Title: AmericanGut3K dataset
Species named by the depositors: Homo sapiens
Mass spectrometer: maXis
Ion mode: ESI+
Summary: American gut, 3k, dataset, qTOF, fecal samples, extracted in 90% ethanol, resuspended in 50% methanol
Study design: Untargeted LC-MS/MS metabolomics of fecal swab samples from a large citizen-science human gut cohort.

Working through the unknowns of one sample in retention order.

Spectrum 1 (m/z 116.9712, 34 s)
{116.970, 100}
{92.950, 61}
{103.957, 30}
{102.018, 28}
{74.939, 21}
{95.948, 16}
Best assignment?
Reads as inorganic or metal-containing ion. This scan alone may not settle the call.

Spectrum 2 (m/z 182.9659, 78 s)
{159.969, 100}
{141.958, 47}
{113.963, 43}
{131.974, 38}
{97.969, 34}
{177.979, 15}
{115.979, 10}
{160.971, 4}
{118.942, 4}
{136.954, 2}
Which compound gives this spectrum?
Reads as inorganic or metal-containing ion.

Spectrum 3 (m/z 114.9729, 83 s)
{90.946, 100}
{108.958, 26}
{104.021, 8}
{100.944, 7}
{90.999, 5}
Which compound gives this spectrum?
Reads as inorganic or metal-containing ion.

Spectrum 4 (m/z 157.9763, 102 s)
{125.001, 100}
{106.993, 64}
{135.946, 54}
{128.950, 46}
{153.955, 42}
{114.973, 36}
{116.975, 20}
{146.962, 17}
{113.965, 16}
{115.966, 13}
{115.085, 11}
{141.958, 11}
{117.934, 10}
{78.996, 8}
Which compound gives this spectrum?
Reads as calcium adduct ion (CaC3H4NO4+).

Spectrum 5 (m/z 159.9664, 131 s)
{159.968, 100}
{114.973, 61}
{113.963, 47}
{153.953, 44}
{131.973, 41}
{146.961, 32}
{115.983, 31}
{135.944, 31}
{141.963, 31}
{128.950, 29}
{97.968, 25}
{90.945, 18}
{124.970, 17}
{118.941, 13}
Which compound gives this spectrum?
Reads as inorganic or metal-containing ion.

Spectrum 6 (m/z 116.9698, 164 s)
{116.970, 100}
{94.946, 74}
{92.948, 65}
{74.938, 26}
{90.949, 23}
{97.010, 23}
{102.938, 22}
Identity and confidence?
Reads as inorganic or metal-containing ion.

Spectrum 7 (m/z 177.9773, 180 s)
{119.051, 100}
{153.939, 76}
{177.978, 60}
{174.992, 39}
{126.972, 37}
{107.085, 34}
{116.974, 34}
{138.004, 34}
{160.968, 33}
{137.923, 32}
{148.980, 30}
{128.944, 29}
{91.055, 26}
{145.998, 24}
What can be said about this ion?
No annotation.

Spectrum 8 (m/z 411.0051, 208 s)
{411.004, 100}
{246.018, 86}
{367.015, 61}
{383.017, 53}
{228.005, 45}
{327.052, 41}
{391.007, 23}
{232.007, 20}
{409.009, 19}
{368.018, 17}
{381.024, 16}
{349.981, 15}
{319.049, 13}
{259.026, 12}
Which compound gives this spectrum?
Neutral losses: CO2 to 367.015.

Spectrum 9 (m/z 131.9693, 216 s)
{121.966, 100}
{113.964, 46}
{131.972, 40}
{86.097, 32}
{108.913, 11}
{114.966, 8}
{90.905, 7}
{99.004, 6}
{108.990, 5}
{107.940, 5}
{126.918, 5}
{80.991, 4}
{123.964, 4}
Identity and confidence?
Reads as inorganic or metal-containing ion.

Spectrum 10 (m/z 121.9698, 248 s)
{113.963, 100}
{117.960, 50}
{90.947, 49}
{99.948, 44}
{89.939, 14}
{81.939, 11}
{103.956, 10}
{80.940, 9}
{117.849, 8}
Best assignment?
Reads as inorganic or metal-containing ion.

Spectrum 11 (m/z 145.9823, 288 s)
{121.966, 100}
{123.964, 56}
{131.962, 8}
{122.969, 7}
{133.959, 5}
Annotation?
Reads as inorganic or metal-containing ion.

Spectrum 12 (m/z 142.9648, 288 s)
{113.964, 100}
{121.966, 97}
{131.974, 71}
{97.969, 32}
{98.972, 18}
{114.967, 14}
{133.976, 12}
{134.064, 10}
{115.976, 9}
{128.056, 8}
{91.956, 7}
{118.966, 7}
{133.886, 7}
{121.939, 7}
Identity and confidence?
Reads as inorganic or metal-containing ion.

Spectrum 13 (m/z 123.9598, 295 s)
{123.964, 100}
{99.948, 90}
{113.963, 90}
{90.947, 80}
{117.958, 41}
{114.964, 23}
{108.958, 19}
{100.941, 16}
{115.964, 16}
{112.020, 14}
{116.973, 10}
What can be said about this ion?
Reads as inorganic or metal-containing ion.

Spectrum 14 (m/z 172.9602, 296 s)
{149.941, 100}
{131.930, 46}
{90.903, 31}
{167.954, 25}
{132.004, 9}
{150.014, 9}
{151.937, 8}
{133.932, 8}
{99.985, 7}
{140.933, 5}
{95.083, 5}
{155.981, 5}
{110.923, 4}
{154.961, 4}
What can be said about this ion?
Reads as inorganic or metal-containing ion.

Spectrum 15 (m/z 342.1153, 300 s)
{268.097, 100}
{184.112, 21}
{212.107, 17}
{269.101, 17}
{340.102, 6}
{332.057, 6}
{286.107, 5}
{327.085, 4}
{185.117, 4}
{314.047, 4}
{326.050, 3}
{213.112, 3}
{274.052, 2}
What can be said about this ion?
Ranked ion formulas (unconfirmed): C19H20NO3S+ (score 0.41, explains 61%).
